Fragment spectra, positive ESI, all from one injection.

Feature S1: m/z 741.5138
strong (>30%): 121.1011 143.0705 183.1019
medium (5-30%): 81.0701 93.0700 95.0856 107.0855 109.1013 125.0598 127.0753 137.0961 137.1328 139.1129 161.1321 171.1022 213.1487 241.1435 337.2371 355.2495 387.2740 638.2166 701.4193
Ion formula probably C41H73O11+. Another ion of the same compound would help confirm this. It comes off at 6.3 min.
Assigned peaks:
  81.0701 C6H9+
  93.0700 C7H9+
  95.0856 C7H11+
  107.0855 C8H11+
  109.1013 C8H13+
  121.1011 C9H13+
  125.0598 C7H9O2+
  127.0753 C7H11O2+
  137.0961 C9H13O+
  137.1328 C10H17+
  143.0705 C7H11O3+
  161.1321 C12H17+
  171.1022 C9H15O3+
  183.1019 C10H15O3+
  213.1487 C12H21O3+
  241.1435 C13H21O4+
  337.2371 C20H33O4+
  355.2495 C20H35O5+
  387.2740 C21H39O6+

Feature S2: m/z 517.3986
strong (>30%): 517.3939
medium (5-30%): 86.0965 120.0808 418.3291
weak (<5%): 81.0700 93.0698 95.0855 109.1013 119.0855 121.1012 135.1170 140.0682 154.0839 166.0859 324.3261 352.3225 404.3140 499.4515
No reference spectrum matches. No formula scored well. By mass alone: 135.1170 C10H15+, 121.1012 C9H13+, 120.0808 C8H10N+, 119.0855 C9H11+, 109.1013 C8H13+, 95.0855 C7H11+, 93.0698 C7H9+, 86.0965 C5H12N+, 81.0700 C6H9+. It comes off at 6.8 min.

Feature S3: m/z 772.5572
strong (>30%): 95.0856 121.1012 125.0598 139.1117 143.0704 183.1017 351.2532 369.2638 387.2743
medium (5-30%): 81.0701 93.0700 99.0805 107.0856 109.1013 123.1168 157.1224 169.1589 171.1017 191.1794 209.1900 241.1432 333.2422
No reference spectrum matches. No formula scored well. By mass alone: 171.1017 C9H15O3+, 169.1589 C11H21O+, 157.1224 C9H17O2+, 143.0704 C7H11O3+, 139.1117 C9H15O+, 125.0598 C7H9O2+, 123.1168 C9H15+, 121.1012 C9H13+, 109.1013 C8H13+, 107.0856 C8H11+, 99.0805 C6H11O+, 95.0856 C7H11+, 93.0700 C7H9+, 81.0701 C6H9+. It comes off at 6.6 min.

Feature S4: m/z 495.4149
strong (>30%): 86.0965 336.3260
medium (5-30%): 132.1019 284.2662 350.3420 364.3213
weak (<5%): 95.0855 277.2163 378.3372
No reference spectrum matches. Formula candidates: C29H55N2O4+, score 0.74. Assuming C29H55N2O4+: fragment formulas: 364.3213 C23H42NO2+, 350.3420 C23H44NO+, 336.3260 C22H42NO+, 132.1019 C6H14NO2+, 86.0965 C5H12N+. It comes off at 6.7 min.

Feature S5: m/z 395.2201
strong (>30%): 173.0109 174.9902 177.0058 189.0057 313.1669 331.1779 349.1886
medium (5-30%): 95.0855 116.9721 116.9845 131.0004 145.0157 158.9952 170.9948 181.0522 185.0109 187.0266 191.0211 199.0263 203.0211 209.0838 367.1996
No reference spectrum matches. No formula scored well. By mass alone: 95.0855 C7H11+. It comes off at 6.7 min.

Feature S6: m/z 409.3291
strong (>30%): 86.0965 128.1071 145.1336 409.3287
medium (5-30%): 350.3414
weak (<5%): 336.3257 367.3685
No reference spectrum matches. No formula scored well. By mass alone: 145.1336 C7H17N2O+, 128.1071 C7H14NO+, 86.0965 C5H12N+. It comes off at 6.2 min.

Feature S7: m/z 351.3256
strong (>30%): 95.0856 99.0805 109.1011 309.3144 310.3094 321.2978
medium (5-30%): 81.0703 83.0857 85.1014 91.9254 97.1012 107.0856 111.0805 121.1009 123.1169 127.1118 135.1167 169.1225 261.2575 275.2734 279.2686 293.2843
The ion is C23H43O2+. It comes off at 7.1 min.
Assigned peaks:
  81.0703 C6H9+
  83.0857 C6H11+
  85.1014 C6H13+
  95.0856 C7H11+
  97.1012 C7H13+
  99.0805 C6H11O+
  107.0856 C8H11+
  109.1011 C8H13+
  111.0805 C7H11O+
  121.1009 C9H13+
  123.1169 C9H15+
  127.1118 C8H15O+
  135.1167 C10H15+
  169.1225 C10H17O2+
  261.2575 C19H33+ (loss of C4H10O2)
  275.2734 C20H35+ (loss of C3H8O2)
  279.2686 C19H35O+ (loss of C4H8O)
  293.2843 C20H37O+ (loss of C3H6O)
  309.3144 C21H41O+ (loss of C2H2O)

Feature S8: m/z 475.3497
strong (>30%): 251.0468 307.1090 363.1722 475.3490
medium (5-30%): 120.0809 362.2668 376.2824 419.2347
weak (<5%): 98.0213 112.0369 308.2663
The ion is C26H48N2NaO4+. Another ion of the same compound would help confirm this. It comes off at 6.4 min.

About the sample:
Organism: Homo sapiens
Mass spectrometer: Q Exactive
Preparation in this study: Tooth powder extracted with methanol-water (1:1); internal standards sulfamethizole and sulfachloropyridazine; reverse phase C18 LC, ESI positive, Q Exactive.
Clinical group: no disease reported
Method: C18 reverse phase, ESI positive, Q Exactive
Extract: methanol-water (1:1)
Material: tooth powder
Project: phase2 1000 teeth
Tags: Teeth, Stains
Repository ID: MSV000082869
